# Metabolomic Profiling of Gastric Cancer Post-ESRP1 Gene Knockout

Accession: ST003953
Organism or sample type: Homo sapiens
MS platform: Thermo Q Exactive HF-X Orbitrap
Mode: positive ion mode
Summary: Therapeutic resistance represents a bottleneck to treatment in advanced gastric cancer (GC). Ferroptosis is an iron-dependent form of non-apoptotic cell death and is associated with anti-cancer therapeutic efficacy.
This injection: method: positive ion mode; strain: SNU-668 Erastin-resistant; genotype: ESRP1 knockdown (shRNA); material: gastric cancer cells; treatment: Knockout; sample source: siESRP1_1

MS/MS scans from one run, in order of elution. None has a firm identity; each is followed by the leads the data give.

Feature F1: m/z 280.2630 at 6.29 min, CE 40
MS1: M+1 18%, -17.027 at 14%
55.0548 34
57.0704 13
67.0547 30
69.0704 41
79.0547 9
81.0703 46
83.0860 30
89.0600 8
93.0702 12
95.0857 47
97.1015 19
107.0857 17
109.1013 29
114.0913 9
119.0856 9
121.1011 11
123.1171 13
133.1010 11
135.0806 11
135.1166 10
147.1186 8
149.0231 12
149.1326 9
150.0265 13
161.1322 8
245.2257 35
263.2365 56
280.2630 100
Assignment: A weak lead: FA 18:2 amide, C18H33NO, [M+H]+. (p = 0.66).
Fragment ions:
  280.2630 = C18H34NO+ (precursor)
  263.2365 = C18H31O+ (loss of NH3)
  245.2257 = C18H29+ (loss of H2O + NH3)
  149.1326 = C11H17+ (loss of C7H17NO)
  135.1166 = C10H15+ (loss of C8H19NO)
  135.0806 = C9H11O+ (loss of C9H23N)
  133.1010 = C10H13+ (loss of C8H21NO)
  123.1171 = C9H15+ (loss of C9H19NO)
  121.1011 = C9H13+ (loss of C9H21NO)
  119.0856 = C9H11+ (loss of C9H23NO)
  114.0913 = C6H12NO+ (loss of C12H22)
  109.1013 = C8H13+ (loss of C10H21NO)
  107.0857 = C8H11+ (loss of C10H23NO)
  97.1015 = C7H13+ (loss of C11H21NO)
  95.0857 = C7H11+ (loss of C11H23NO)
  93.0702 = C7H9+ (loss of C11H25NO)
  83.0860 = C6H11+ (loss of C12H23NO)
  81.0703 = C6H9+ (loss of C12H25NO)
  79.0547 = C6H7+
  69.0704 = C5H9+
  67.0547 = C5H7+
  57.0704 = C4H9+
  55.0548 = C4H7+

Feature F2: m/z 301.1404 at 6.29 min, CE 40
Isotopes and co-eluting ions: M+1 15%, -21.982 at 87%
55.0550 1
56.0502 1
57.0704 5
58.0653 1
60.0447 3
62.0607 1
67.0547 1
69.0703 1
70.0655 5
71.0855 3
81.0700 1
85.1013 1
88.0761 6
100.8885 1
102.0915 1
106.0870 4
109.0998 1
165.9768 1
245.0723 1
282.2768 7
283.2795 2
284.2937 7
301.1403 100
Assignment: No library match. No formula scored well. Low-mass fragments fit 102.0915 C5H12NO+, 88.0761 C4H10NO+, 85.1013 C6H13+, 81.0700 C6H9+, 71.0855 C5H11+, 70.0655 C4H8N+, 69.0703 C5H9+, 67.0547 C5H7+, 62.0607 C2H8NO+, 60.0447 C2H6NO+, 58.0653 C3H8N+, 57.0704 C4H9+, 56.0502 C3H6N+. Commonly read as 70.0655 (proline immonium), though other structures fit.

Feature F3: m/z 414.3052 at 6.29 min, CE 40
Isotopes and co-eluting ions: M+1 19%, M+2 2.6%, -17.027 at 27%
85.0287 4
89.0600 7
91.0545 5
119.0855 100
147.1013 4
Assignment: Ion C19H44NO8+, likely [M+NH4]+ of C19H40O8; structure open. (p = 0.73).
Fragment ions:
  119.0855 = C9H11+
  91.0545 = C7H7+
  89.0600 = C4H9O2+

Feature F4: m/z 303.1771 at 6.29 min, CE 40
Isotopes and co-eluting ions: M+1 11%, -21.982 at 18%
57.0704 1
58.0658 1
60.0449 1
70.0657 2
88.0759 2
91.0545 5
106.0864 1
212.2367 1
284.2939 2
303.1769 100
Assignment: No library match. No formula scored well. Low-mass fragments fit 106.0864 C4H12NO2+, 91.0545 C7H7+, 88.0759 C4H10NO+, 70.0657 C4H8N+, 60.0449 C2H6NO+, 58.0658 C3H8N+, 57.0704 C4H9+. Commonly read as 91.0545 (benzyl or tropylium), 70.0657 (proline immonium), though other structures fit.

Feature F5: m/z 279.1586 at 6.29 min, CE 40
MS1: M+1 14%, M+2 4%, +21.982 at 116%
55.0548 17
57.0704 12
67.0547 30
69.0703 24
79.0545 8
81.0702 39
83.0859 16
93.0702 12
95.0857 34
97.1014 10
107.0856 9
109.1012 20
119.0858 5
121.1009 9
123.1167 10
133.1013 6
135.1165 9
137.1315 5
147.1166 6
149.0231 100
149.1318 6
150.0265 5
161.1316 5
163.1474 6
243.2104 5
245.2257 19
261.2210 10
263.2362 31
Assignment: [M+H]+ of C16H22O4; a weak lead is Dibutyl phthalate, CCCCOC(=O)c1ccccc1C(=O)OCCCC or something close to it. Likely class: Benzene and substituted derivatives. (p = 0.64).
Ranked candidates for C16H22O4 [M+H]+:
  Dibutyl phthalate, CCCCOC(=O)c1ccccc1C(=O)OCCCC: 0.64
  Diisobutyl phthalate, CC(C)COC(=O)c1ccccc1C(=O)OCC(C)C: 0.06
  not listed: 0.30
Fragment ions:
  163.1474 = C12H19+ (loss of C4H4O4)
  149.1318 = C11H17+ (loss of C5H6O4)
  149.0231 = C8H5O3+ (loss of C8H18O)
  147.1166 = C11H15+ (loss of C5H8O4)
  135.1165 = C10H15+ (loss of C6H8O4)
  133.1013 = C10H13+ (loss of C6H10O4)
  123.1167 = C9H15+ (loss of C7H8O4)
  121.1009 = C9H13+ (loss of C7H10O4)
  119.0858 = C9H11+ (loss of C7H12O4)
  109.1012 = C8H13+ (loss of C8H10O4)
  107.0856 = C8H11+ (loss of C8H12O4)
  97.1014 = C7H13+ (loss of C9H10O4)
  95.0857 = C7H11+ (loss of C9H12O4)
  93.0702 = C7H9+ (loss of C9H14O4)
  83.0859 = C6H11+ (loss of C10H12O4)
  81.0702 = C6H9+ (loss of C10H14O4)
  79.0545 = C6H7+
  69.0703 = C5H9+
  67.0547 = C5H7+
  57.0704 = C4H9+
  55.0548 = C4H7+

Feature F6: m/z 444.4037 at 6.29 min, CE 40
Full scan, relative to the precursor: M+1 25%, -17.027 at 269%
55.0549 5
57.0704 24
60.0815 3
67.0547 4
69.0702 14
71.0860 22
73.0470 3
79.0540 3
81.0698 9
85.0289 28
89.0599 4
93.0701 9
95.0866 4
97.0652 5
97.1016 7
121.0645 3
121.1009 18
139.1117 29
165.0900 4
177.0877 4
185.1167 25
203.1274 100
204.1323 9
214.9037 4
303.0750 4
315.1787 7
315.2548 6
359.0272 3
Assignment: Best ion formula, uncertain: C26H54NO4+. (p = 0.84).
Ranked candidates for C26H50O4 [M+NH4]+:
  Dioctyl sebacate, CCCCCCCCOC(=O)CCCCCCCCC(=O)OCCCCCCCC: 0.30
  bis(6-methylheptyl) decanedioate, CC(C)CCCCCOC(=O)CCCCCCCCC(=O)OCCCCCC(C)C: 0.03
  not listed: 0.67
Fragment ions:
  203.1274 = C10H19O4+
  185.1167 = C10H17O3+
  139.1117 = C9H15O+
  121.1009 = C9H13+
  97.1016 = C7H13+
  97.0652 = C6H9O+
  93.0701 = C7H9+
  85.0289 = C4H5O2+
  81.0698 = C6H9+
  71.0860 = C5H11+
  69.0702 = C5H9+
  57.0704 = C4H9+
  55.0549 = C4H7+

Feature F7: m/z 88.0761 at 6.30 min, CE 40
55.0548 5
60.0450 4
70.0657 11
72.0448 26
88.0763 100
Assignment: Ion C4H10NO+, likely [M+H]+ of C4H9NO; structure open. (p = 0.88) The spectrum may be mixed.
Ranked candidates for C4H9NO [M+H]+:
  Butyramide, CCCC(N)=O: 0.18
  Dimethylacetamide, CC(=O)N(C)C: 0.15
  Isobutyramide, CC(C)C(N)=O: 0.06
  3-aminobut-3-en-1-ol, C=C(N)CCO: 0.06
  not listed: 0.55
Fragment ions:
  88.0763 = C4H10NO+ (precursor)
  72.0448 = C3H6NO+ (loss of CH4)
  70.0657 = C4H8N+ (loss of H2O)
  60.0450 = C2H6NO+ (loss of C2H4)

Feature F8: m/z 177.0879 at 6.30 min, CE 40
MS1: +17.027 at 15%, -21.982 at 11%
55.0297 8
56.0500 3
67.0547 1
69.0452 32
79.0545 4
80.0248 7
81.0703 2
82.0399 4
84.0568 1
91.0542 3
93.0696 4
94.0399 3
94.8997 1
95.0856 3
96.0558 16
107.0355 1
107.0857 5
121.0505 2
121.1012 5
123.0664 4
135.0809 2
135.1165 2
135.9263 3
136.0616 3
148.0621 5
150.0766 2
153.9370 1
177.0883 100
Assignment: The ion is C9H14NaO2+. This ion alone may not settle the call.

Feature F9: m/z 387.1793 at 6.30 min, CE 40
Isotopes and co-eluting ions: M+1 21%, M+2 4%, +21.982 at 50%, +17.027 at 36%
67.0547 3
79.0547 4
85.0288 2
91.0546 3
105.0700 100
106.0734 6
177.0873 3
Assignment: Tentatively Cc1ccc(C2OC3COC(c4ccc(C)cc4)OC3C(C(O)CO)O2)cc1 (C22H26O6, [M+H]+). (p = 0.59).
Ranked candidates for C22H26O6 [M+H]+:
  Cc1ccc(C2OC3COC(c4ccc(C)cc4)OC3C(C(O)CO)O2)cc1: 0.59
  not listed: 0.41
Fragment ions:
  105.0700 = C8H9+
  79.0547 = C6H7+

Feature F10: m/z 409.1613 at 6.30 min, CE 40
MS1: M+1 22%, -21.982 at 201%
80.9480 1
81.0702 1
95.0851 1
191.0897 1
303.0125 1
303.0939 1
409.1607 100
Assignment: Best ion formula, uncertain: C22H26NaO6+. A better scan would help confirm this.

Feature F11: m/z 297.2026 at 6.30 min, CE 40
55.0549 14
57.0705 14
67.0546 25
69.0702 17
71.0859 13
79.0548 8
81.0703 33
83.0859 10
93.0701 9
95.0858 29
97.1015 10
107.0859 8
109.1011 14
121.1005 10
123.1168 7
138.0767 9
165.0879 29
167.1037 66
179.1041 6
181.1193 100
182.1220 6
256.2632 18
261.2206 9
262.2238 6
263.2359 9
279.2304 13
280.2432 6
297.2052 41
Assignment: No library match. No formula scored well. Low-mass fragments fit 97.1015 C7H13+, 95.0858 C7H11+, 93.0701 C7H9+, 83.0859 C6H11+, 81.0703 C6H9+, 79.0548 C6H7+, 71.0859 C5H11+, 69.0702 C5H9+, 67.0546 C5H7+, 57.0705 C4H9+, 55.0549 C4H7+.

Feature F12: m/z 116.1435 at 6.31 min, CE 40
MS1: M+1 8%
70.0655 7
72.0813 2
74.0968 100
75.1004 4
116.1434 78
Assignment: Ion C7H18N+, likely [M+H]+ of C7H17N; structure open. Likely class: Organonitrogen compounds. (p = 0.89).
Ranked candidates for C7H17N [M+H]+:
  Butylisopropylamine, CCCCNC(C)C: 0.17
  methanidyl(dipropyl)azanium, [CH2-][NH+](CCC)CCC: 0.03
  not listed: 0.80
Fragment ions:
  116.1434 = C7H18N+ (precursor)
  74.0968 = C4H12N+ (loss of C3H6)

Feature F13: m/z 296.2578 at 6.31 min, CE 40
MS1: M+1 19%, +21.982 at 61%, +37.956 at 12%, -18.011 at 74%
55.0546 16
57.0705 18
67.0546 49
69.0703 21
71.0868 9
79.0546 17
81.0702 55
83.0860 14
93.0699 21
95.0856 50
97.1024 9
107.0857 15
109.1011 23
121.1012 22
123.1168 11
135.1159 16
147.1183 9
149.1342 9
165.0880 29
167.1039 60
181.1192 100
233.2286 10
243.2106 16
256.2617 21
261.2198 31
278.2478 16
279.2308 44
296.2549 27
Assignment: The ion is C18H34NO2+. (p = 0.98).
Fragment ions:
  278.2478 = C18H32NO+ (loss of H2O)
  243.2106 = C18H27+ (loss of 2 H2O + NH3)
  123.1168 = C9H15+ (loss of C9H19NO2)
  121.1012 = C9H13+ (loss of C9H21NO2)
  109.1011 = C8H13+ (loss of C10H21NO2)
  107.0857 = C8H11+ (loss of C10H23NO2)
  95.0856 = C7H11+
  93.0699 = C7H9+
  83.0860 = C6H11+
  81.0702 = C6H9+
  79.0546 = C6H7+
  69.0703 = C5H9+
  67.0546 = C5H7+
  57.0705 = C4H9+
  55.0546 = C4H7+

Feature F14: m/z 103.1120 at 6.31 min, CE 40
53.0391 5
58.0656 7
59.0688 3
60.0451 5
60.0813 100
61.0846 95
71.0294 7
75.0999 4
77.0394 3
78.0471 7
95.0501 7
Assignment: Best ion formula, uncertain: C6H15O+. This ion alone may not settle the call. The spectrum may be mixed.

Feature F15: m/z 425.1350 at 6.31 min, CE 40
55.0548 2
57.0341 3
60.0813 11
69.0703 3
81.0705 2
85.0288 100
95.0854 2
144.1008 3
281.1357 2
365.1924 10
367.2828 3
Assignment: Tentatively Cc1ccc(C2OC3COC(c4ccc(C)cc4)OC3C(C(O)CO)O2)cc1 (C22H26O6, [M+K]+). This ion alone may not settle the call. (p = 0.53) The spectrum may be mixed.
Fragment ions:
  85.0288 = C4H5O2+

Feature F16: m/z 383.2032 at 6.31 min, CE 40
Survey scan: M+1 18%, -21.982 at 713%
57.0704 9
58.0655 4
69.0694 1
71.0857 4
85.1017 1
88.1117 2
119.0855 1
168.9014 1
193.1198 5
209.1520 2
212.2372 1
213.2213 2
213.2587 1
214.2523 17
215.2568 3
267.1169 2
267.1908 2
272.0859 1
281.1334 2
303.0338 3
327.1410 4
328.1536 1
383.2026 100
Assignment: Best ion formula, uncertain: C18H32NaO7+.

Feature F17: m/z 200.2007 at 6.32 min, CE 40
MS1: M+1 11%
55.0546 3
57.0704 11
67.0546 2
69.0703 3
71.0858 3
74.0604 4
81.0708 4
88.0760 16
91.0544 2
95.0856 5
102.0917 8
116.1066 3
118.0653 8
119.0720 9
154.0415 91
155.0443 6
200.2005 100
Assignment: The ion is C12H26NO+.

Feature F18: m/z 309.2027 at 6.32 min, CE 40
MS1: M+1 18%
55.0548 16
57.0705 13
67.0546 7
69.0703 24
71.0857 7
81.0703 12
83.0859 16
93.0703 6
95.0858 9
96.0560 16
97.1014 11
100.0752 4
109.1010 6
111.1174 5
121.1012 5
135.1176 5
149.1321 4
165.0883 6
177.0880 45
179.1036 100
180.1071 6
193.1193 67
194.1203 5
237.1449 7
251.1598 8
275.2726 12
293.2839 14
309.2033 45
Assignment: Best ion formula, uncertain: C16H30NaO4+. This spectrum alone may not be enough to confirm it. (p = 0.74).
Fragment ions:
  309.2033 = C16H30NaO4+ (precursor)
  193.1193 = C10H18NaO2+ (loss of C6H12O2)
  179.1036 = C9H16NaO2+ (loss of C7H14O2)
  177.0880 = C9H14NaO2+ (loss of C7H16O2)
  165.0883 = C8H14NaO2+ (loss of C8H16O2)
  149.1321 = C11H17+ (loss of C5H13NaO4)
  135.1176 = C10H15+ (loss of C6H15NaO4)
  121.1012 = C9H13+ (loss of C7H17NaO4)
  111.1174 = C8H15+ (loss of C8H15NaO4)
  109.1010 = C8H13+
  97.1014 = C7H13+
  95.0858 = C7H11+
  93.0703 = C7H9+
  83.0859 = C6H11+
  81.0703 = C6H9+
  71.0857 = C5H11+
  69.0703 = C5H9+
  67.0546 = C5H7+
  57.0705 = C4H9+
  55.0548 = C4H7+

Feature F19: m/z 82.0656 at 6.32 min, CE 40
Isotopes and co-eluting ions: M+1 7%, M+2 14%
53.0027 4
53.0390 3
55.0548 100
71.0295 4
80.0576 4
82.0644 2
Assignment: Best ion formula, uncertain: C5H8N+. (p = 0.64).
Fragment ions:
  55.0548 = C4H7+ (loss of HCN)
